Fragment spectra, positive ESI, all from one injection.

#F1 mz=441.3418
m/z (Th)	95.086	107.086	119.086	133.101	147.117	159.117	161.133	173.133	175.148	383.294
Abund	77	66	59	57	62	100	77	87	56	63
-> Fragments with one fitting formula: 173.133 C13H17+, 161.133 C12H17+, 159.117 C12H15+, 147.117 C11H15+, 119.086 C9H11+, 107.086 C8H11+, 95.086 C7H11+. No formula scored well. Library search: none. It comes off at 237 s.

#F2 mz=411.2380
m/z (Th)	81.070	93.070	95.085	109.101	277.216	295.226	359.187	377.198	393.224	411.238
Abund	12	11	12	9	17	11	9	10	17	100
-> Fragments with one fitting formula: 109.101 C8H13+, 95.085 C7H11+, 93.070 C7H9+, 81.070 C6H9+. No formula scored well. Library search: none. It comes off at 216 s.

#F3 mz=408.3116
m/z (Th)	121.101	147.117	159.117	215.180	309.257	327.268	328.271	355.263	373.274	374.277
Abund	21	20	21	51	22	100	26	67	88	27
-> Tentatively 12-Ketolithocholic acid, CC(CCC(=O)O)C1CCC2C3CCC4CC(O)CCC4(C)C3CC(=O)C12C (C24H38O4, [M+NH4]+). Likely class: Steroids and steroid derivatives. It comes off at 267 s.
Peaks:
147.117 C11H15+
159.117 C12H15+
215.180 C16H23+
309.257 C23H33+ (loss of CH9NO4)
327.268 C23H35O+ (loss of CH7NO3)
355.263 C24H35O2+ (loss of 2 H2O + NH3)
373.274 C24H37O3+ (loss of H2O + NH3)
Possible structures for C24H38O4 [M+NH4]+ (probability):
12-Ketolithocholic acid, CC(CCC(=O)O)C1CCC2C3CCC4CC(O)CCC4(C)C3CC(=O)C12C: 0.55
7beta-Hydroxy-12-oxo-5beta-cholan-24-oic Acid, CC(CCC(=O)O)C1CCC2C3C(O)CC4CCCCC4(C)C3CC(=O)C12C: 0.07
3a,7k-chenodeoxy-cholic-acid, CC(CCC(=O)O)C1CCC2C3C(=O)CC4CC(O)CCC4(C)C3CCC12C: 0.06
other: 0.32

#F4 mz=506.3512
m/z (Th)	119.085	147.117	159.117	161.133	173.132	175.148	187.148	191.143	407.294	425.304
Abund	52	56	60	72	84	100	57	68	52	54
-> Fragments with one fitting formula: 173.132 C13H17+, 161.133 C12H17+, 159.117 C12H15+, 147.117 C11H15+, 119.085 C9H11+. No formula scored well. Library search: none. It comes off at 255 s.

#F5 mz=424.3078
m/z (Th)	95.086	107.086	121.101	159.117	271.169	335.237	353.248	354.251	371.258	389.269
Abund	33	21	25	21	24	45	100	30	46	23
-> Tentatively 7-Ketodeoxycholic acid, CC(CCC(=O)O)C1CCC2C3C(=O)CC4CC(O)CCC4(C)C3CC(O)C12C (C24H38O5, [M+NH4]+). Likely class: Steroids and steroid derivatives. It comes off at 239 s.
Peaks:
95.086 C7H11+
107.086 C8H11+
159.117 C12H15+
335.237 C24H31O+ (loss of H11NO4)
353.248 C24H33O2+ (loss of H9NO3)
371.258 C24H35O3+ (loss of 2 H2O + NH3)
389.269 C24H37O4+ (loss of H2O + NH3)
Possible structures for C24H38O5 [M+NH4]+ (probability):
7-Ketodeoxycholic acid, CC(CCC(=O)O)C1CCC2C3C(=O)CC4CC(O)CCC4(C)C3CC(O)C12C: 0.57
CC(CCC(=O)O)C1CCC2C3C(=O)CC4CC(O)CCC4(C)C3C(O)CC12C: 0.04
other: 0.39

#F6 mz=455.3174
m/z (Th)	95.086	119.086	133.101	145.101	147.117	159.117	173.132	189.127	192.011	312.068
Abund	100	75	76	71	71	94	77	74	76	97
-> Fragments with one fitting formula: 173.132 C13H17+, 159.117 C12H15+, 147.117 C11H15+, 145.101 C11H13+, 119.086 C9H11+, 95.086 C7H11+. No formula scored well. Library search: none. It comes off at 236 s.

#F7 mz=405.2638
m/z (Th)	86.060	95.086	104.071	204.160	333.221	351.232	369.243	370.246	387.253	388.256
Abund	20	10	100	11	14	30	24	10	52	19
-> C24H37O5+; most likely C24H36O5 as [M+H]+. No structure assigned. Much of the strong signal is not assigned to this ion. It comes off at 225 s.

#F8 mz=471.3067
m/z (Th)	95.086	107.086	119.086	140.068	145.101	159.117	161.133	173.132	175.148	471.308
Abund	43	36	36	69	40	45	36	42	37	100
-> Fragments with one fitting formula: 173.132 C13H17+, 161.133 C12H17+, 159.117 C12H15+, 145.101 C11H13+, 119.086 C9H11+, 107.086 C8H11+, 95.086 C7H11+. No formula scored well. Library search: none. It comes off at 229 s.

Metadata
Source: Mus musculus
Mass spectrometer: Q Exactive
Preparation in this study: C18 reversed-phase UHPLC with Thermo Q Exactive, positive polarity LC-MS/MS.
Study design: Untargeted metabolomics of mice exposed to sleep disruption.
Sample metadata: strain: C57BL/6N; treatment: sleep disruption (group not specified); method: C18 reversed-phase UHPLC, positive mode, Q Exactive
Project: ONR MouseStudy
Keywords: Sleep disruption
